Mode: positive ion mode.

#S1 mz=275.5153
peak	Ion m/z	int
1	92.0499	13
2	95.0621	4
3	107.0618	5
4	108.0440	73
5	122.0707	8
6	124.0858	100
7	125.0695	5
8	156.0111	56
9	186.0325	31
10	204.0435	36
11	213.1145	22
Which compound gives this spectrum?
Unassigned. Retention 3.7 min.

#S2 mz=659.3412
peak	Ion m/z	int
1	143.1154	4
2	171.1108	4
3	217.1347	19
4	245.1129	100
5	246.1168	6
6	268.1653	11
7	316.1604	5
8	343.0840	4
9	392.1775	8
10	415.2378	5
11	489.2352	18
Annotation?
[M+H]+ of C32H46N6O9; probably CC(NC(=O)C(N)C(C)C)C(=O)N1CCCC1C(=O)NC(Cc1ccccc1)C(=O)N1CCCC1C(=O)NC(CCC(=O)O)C(=O)O or a near isomer. Class: Carboxylic acids and derivatives. Retention 3.7 min.
Peak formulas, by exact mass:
- m/z 392.1775 C14H26N5O8+
- m/z 268.1653 C13H22N3O3+
Candidates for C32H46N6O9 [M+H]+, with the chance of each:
- CC(NC(=O)C(N)C(C)C)C(=O)N1CCCC1C(=O)NC(Cc1ccccc1)C(=O)N1CCCC1C(=O)NC(CCC(=O)O)C(=O)O, p=79%
- none of these, p=21%

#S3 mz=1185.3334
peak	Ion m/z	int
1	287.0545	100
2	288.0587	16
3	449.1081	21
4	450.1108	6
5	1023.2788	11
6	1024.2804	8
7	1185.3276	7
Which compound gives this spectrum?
[M]+ of C55H61O29; a weak lead is COc1cc(C=CC(=O)OCC2OC(Oc3cc4c(OC5OC(CO)C(O)C(O)C5O)cc(O)cc4[o+]c3-c3ccc(O)c(O)c3)C(OC3OC(CO)C(O)C(O)C3OC(=O)C=Cc3cc(OC)c(O)c(OC)c3)C(O)C2O)cc(OC)c1O or something close to it. Retention 4.0 min.
Peak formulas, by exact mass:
- m/z 1185.3276 C55H61O29+ (precursor)
- m/z 449.1081 C21H21O11+
- m/z 287.0545 C15H11O6+

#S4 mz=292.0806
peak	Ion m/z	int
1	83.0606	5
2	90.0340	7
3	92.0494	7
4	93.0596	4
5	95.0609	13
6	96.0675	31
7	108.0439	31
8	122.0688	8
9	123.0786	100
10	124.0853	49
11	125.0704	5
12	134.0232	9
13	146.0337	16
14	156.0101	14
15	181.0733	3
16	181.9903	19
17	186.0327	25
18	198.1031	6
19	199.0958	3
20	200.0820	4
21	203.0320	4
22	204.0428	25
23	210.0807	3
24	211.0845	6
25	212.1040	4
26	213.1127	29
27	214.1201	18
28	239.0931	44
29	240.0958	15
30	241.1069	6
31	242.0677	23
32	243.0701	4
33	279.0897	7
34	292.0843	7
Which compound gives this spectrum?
Small ions: 95.0609 C5H7N2+, 92.0494 C6H6N+, 90.0340 C6H4N+, 83.0606 C4H7N2+. Retention 4.6 min.

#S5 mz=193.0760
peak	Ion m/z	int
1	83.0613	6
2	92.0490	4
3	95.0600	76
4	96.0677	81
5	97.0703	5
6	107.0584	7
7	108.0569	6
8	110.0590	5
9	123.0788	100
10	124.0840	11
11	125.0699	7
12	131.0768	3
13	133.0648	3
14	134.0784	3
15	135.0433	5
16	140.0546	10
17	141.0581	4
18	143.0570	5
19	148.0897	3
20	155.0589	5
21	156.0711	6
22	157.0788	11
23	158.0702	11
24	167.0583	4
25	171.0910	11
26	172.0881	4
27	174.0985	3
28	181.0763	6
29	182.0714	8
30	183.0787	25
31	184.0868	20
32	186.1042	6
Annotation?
Not annotated. Retention 4.9 min.

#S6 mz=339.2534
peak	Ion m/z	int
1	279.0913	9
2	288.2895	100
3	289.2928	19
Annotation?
Tentative composition C20H35O4+. A better scan would help confirm this. Some main peaks are unassigned, so the spectrum may be mixed. Retention 6.0 min.

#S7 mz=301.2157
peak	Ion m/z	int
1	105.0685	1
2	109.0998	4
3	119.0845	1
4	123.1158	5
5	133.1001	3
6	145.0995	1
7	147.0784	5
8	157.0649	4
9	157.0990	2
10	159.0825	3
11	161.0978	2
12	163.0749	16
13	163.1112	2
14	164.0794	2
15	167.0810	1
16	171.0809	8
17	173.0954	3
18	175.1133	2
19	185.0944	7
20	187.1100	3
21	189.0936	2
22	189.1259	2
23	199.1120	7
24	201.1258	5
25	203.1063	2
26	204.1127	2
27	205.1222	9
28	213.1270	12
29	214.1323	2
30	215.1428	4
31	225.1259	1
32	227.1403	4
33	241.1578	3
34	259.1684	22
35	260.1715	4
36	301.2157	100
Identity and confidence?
[M+H]+ of C20H28O2; a weak lead is Sugiol, CC(C)c1cc2c(cc1O)C1(C)CCCC(C)(C)C1CC2=O or something close to it. Class: Prenol lipids. Retention 7.1 min.
Peak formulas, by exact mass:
- m/z 301.2157 C20H29O2+ (precursor)
- m/z 259.1684 C17H23O2+ (C3H6 lost)
- m/z 241.1578 C17H21O+ (C3H8O lost)
- m/z 215.1428 C15H19O+ (C5H10O lost)
- m/z 213.1270 C15H17O+ (C5H12O lost)
- m/z 205.1222 C13H17O2+ (C7H12 lost)
- m/z 203.1063 C13H15O2+ (C7H14 lost)
- m/z 201.1258 C14H17O+
- m/z 199.1120 C14H15O+
- m/z 189.1259 C13H17O+
- m/z 173.0954 C12H13O+
- m/z 171.0809 C12H11O+
- m/z 163.1112 C11H15O+
- m/z 163.0749 C10H11O2+
- m/z 157.0649 C11H9O+
- m/z 133.1001 C10H13+
- m/z 123.1158 C9H15+
- m/z 119.0845 C9H11+
Candidates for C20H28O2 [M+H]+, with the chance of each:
- Sugiol, CC(C)c1cc2c(cc1O)C1(C)CCCC(C)(C)C1CC2=O, p=23%
- CC(C)c1cc2c(cc1O)C(=O)CC1C(C)(C)CCCC21C, p=10%
- CC(C)c1c(O)ccc2c1CC(=O)C1C(C)(C)CCCC21C, p=7%
- none of these, p=60%

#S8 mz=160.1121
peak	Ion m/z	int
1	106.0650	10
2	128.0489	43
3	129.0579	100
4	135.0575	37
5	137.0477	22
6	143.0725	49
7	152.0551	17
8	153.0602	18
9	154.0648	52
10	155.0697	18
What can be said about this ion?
Tentative composition C11H14N+. Some main peaks are unassigned, so the spectrum may be mixed. Retention 7.7 min.

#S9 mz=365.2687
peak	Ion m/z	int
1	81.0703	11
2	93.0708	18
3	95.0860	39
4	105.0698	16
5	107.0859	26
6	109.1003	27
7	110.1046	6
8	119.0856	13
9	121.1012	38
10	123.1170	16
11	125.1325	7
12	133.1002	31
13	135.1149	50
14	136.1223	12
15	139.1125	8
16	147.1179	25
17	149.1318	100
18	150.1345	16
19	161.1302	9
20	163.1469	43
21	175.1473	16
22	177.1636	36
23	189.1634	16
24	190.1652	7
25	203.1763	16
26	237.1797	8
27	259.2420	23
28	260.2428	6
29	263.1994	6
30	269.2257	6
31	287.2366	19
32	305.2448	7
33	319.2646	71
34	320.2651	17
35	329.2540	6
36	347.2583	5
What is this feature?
Ion C22H37O4+, likely [M+H]+ of C22H36O4; structure open. Retention 7.8 min.
Peak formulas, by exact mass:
- m/z 347.2583 C22H35O3+ (H2O lost)
- m/z 319.2646 C21H35O2+ (CH2O2 lost)
- m/z 287.2366 C20H31O+ (C2H6O3 lost)
- m/z 269.2257 C20H29+ (C2H8O4 lost)
- m/z 263.1994 C17H27O2+
- m/z 259.2420 C19H31+
- m/z 189.1634 C14H21+
- m/z 177.1636 C13H21+
- m/z 175.1473 C13H19+
- m/z 163.1469 C12H19+
- m/z 149.1318 C11H17+
- m/z 139.1125 C9H15O+
- m/z 133.1002 C10H13+
- m/z 125.1325 C9H17+
- m/z 123.1170 C9H15+
- m/z 121.1012 C9H13+
- m/z 119.0856 C9H11+
- m/z 109.1003 C8H13+
- m/z 107.0859 C8H11+
- m/z 105.0698 C8H9+
- m/z 95.0860 C7H11+
- m/z 93.0708 C7H9+
- m/z 81.0703 C6H9+

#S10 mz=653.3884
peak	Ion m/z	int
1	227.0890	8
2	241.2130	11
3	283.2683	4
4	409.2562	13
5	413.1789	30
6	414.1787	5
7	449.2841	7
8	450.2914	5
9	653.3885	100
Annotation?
Ion C33H58NaO11+, likely [M+Na]+ of C33H58O11; structure open. Class: Carboxylic acids and derivatives. Retention 8.8 min.
Peak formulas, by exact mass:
- m/z 653.3885 C33H58NaO11+ (precursor)
- m/z 449.2841 C24H42NaO6+
- m/z 227.0890 C9H16NaO5+

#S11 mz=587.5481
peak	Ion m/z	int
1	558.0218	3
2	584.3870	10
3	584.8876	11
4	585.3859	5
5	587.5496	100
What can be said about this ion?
Composition C36H72N2NaO2+; not identified further. This ion alone may not settle the call. Retention 8.9 min.

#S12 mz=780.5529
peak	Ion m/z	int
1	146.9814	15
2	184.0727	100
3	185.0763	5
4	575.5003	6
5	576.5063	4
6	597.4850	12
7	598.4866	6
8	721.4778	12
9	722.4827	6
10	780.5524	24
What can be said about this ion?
Tentative composition C42H80NNaO8P+. Class: Glycerophospholipids. Retention 9.0 min.
Peak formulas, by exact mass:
- m/z 780.5524 C42H80NNaO8P+ (precursor)
- m/z 721.4778 C39H71NaO8P+ (C3H9N lost)
- m/z 146.9814 C2H5NaO4P+

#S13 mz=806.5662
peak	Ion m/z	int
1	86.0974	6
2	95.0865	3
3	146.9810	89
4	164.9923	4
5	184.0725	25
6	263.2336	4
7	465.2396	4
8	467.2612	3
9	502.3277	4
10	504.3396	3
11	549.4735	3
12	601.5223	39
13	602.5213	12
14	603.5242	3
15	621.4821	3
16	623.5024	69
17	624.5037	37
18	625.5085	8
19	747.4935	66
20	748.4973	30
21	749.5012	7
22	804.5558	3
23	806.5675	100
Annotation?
Tentative composition C44H82NNaO8P+. Class: Glycerophospholipids. Retention 9.2 min.
Peak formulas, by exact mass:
- m/z 806.5675 C44H82NNaO8P+ (precursor)
- m/z 747.4935 C41H73NaO8P+ (C3H9N lost)
- m/z 465.2396 C23H39NaO6P+
- m/z 263.2336 C16H32NaO+
- m/z 164.9923 C2H7NaO5P+
- m/z 146.9810 C2H5NaO4P+

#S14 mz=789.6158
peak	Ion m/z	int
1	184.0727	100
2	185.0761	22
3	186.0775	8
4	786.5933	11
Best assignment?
A weak lead: PC 36:1, C44H86NO8P, [M+H]+. What was isolated is the M+1 isotope of that ion. Retention 9.4 min.

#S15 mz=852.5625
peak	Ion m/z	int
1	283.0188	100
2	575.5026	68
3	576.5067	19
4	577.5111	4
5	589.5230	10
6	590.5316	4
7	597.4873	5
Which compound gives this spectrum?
Tentative composition C43H83NO13P+. Retention 9.4 min.

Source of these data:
MS platform: maXis
Sample: run type: blank; method: C18 reverse phase UHPLC, maXis Impact HD, ESI positive, LC-MS/MS
Title: GFOP - Food - Italy - Italy plate1
Keywords: food, Italy
